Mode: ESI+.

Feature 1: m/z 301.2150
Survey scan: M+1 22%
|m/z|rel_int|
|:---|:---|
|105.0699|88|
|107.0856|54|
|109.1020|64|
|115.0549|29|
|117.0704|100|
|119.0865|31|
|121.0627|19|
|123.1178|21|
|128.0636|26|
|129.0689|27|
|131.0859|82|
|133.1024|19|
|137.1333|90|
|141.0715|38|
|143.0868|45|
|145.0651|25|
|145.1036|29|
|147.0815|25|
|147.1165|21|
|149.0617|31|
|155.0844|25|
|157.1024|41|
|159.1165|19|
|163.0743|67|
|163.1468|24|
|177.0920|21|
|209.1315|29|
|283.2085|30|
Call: Composition C20H29O2+; not identified further. This scan alone may not settle the call. RT = 93 s CE 20.

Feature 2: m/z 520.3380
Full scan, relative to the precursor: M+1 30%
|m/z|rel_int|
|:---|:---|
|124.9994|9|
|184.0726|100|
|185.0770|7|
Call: C26H51NO7P+; most likely C26H50NO7P as [M+H]+. No structure assigned. Likely class: Glycerophospholipids. RT = 94 s CE 20.
Annotated peaks: 184.0726: C5H15NO4P+ | 124.9994: C2H6O4P+

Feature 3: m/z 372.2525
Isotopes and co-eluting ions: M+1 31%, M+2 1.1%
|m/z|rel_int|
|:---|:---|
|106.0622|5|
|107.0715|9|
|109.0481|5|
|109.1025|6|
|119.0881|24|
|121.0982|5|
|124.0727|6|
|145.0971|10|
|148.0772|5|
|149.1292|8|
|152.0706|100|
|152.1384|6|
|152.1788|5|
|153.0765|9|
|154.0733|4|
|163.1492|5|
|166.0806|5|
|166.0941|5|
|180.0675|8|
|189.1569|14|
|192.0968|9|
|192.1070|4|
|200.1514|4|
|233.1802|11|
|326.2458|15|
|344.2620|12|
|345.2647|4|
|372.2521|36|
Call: Ion formula probably C23H34NO3+. This scan alone may not settle the call. RT = 93 s CE 20.
Annotated peaks: 372.2521: precursor | 152.0706: C8H10NO2+

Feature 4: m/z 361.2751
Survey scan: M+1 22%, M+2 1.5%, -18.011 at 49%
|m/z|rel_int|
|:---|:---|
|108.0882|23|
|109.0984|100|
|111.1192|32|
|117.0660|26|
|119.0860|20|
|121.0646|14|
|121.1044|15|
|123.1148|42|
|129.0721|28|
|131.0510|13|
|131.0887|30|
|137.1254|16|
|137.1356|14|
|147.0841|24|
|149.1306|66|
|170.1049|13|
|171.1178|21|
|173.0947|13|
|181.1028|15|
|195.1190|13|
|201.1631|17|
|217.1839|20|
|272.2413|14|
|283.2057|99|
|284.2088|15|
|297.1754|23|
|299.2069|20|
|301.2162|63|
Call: Fragments with one fitting formula: 171.1178 C13H15+, 119.0860 C9H11+, 117.0660 C4H9N2O2+. No formula scored well. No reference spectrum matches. RT = 93 s CE 20.

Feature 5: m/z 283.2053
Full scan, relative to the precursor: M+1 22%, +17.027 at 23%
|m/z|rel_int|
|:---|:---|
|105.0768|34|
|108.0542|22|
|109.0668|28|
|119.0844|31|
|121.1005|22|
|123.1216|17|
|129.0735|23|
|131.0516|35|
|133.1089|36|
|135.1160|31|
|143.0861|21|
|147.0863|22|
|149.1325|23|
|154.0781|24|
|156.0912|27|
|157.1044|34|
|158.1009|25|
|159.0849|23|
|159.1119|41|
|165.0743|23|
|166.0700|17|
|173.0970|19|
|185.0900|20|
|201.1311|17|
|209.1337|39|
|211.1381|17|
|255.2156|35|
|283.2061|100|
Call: Ion formula probably C20H27O+. Much of the strong signal is not assigned to this ion. RT = 95 s CE 20.

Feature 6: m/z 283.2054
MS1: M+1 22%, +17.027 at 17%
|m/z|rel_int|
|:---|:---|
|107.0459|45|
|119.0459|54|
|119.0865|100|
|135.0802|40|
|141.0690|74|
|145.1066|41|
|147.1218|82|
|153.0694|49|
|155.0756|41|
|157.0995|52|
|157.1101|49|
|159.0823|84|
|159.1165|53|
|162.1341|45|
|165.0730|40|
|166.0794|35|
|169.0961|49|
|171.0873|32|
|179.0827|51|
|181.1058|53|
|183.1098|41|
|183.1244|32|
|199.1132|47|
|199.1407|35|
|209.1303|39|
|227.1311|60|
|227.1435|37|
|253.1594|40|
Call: Neutral losses: C4H8 to 227.1435. Fragments with one fitting formula: 159.1165 C12H15+, 141.0690 C11H9+. No formula scored well. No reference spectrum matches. RT = 92 s CE 20.

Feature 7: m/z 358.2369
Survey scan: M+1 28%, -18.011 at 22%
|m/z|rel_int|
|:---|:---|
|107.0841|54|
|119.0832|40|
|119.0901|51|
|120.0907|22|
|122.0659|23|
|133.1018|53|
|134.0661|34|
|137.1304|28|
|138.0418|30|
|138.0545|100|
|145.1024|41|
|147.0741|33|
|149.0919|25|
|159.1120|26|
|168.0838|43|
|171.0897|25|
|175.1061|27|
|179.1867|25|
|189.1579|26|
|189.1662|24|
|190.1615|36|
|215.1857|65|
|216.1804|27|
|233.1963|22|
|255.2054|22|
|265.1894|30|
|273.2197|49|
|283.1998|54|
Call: Ion formula probably C22H32NO3+. Much of the strong signal is not assigned to this ion. RT = 92 s CE 20.

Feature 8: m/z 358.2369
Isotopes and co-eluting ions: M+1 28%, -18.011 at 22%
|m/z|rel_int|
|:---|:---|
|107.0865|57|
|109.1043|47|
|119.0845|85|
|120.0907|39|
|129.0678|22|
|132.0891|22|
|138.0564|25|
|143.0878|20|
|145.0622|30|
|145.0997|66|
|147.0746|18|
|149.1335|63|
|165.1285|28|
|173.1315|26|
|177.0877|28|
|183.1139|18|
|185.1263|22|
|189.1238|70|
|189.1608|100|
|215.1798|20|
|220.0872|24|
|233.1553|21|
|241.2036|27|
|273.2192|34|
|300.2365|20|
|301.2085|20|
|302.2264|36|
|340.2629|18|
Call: Ion formula probably C22H32NO3+. This scan alone may not settle the call. Much of the strong signal is not assigned to this ion. RT = 93 s CE 20.

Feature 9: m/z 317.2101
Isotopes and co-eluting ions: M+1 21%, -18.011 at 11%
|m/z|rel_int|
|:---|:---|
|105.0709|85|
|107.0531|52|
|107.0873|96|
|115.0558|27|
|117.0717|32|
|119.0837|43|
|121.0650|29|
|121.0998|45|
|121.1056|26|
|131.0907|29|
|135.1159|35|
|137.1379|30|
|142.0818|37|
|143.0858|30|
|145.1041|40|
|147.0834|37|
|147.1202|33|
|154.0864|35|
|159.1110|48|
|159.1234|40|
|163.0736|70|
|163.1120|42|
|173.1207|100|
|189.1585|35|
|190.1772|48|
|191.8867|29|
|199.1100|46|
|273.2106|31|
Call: Composition C20H29O3+; not identified further. Much of the strong signal is not assigned to this ion. RT = 94 s CE 20.

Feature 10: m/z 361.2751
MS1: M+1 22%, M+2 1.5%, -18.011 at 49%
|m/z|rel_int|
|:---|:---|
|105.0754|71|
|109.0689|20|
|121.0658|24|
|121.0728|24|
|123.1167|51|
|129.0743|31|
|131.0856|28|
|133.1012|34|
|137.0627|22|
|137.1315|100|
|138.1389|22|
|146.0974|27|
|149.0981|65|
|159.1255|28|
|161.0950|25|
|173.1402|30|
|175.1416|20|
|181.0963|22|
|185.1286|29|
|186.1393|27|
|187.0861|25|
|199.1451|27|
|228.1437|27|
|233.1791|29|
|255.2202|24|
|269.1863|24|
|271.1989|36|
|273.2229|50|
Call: Fragments with one fitting formula: 146.0974 C10H12N+, 133.1012 C10H13+, 131.0856 C10H11+, 123.1167 C9H15+. No formula scored well. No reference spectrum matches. RT = 92 s CE 20.

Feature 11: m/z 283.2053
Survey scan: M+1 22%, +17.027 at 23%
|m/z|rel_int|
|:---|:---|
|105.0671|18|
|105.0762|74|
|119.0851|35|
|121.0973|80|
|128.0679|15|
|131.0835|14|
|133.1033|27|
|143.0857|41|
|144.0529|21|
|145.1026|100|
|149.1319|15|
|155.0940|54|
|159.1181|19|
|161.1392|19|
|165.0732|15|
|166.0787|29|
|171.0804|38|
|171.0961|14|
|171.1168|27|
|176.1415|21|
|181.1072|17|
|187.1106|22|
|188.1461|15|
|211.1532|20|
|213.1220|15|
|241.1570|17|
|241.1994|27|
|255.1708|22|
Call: Fragments with one fitting formula: 171.1168 C13H15+, 149.1319 C11H17+, 143.0857 C11H11+, 121.0973 C4H13N2O2+, 119.0851 C9H11+. No formula scored well. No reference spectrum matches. RT = 94 s CE 20.

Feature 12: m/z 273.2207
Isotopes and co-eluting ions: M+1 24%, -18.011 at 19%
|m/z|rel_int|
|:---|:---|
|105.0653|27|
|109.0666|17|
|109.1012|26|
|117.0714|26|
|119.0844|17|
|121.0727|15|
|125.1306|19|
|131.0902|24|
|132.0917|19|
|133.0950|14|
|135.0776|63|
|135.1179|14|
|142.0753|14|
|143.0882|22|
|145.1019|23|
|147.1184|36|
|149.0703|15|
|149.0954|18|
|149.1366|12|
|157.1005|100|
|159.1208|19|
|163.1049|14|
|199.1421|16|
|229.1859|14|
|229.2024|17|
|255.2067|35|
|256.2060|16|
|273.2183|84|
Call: Fragments with one fitting formula: 157.1005 C12H13+, 145.1019 C11H13+, 109.1012 C8H13+. No formula scored well. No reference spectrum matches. RT = 93 s CE 20.

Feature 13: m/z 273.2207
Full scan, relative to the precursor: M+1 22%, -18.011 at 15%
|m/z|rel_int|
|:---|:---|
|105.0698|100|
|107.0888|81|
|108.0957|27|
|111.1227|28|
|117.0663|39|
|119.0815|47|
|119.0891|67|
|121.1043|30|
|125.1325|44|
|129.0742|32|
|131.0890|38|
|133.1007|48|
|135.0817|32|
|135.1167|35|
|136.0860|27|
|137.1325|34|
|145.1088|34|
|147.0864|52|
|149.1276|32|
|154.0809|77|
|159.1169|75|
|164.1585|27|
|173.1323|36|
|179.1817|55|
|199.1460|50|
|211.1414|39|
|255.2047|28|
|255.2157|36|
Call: Fragments with one fitting formula: 173.1323 C13H17+, 159.1169 C12H15+, 137.1325 C10H17+, 135.1167 C10H15+, 133.1007 C10H13+, 125.1325 C9H17+, 105.0698 C8H9+. No formula scored well. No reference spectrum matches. RT = 95 s CE 20.

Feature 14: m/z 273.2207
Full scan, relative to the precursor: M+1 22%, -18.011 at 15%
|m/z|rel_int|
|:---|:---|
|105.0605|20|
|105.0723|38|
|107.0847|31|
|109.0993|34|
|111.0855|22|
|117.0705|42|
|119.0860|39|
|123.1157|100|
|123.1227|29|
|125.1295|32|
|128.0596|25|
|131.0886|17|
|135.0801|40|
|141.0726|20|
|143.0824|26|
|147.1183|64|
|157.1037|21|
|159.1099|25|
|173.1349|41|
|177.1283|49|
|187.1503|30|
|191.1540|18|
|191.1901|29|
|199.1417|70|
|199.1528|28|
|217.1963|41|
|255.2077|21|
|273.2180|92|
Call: Ion formula probably C19H29O+. Much of the strong signal is not assigned to this ion. RT = 94 s CE 20.

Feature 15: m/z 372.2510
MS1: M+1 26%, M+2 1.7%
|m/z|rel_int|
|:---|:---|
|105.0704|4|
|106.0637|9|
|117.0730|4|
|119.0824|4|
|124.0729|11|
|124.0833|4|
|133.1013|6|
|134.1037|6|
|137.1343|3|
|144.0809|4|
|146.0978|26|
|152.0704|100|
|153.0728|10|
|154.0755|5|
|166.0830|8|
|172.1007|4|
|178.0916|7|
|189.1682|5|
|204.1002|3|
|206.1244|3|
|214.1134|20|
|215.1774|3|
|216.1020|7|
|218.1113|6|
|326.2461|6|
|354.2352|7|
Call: Ion formula probably C23H34NO3+. This scan alone may not settle the call. RT = 94 s CE 20.
Annotated peaks: 326.2461: C22H32NO+ (loss of CH2O2) | 216.1020: C13H14NO2+ | 152.0704: C8H10NO2+ | 144.0809: C10H10N+ | 133.1013: C10H13+

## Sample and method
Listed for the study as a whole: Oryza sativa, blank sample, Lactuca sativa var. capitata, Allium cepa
Mass spectrometer: Waters Xevo G2 Q-Tof
Sample: tissue: spike inflorescence; organism: Zingiber mioga
Study: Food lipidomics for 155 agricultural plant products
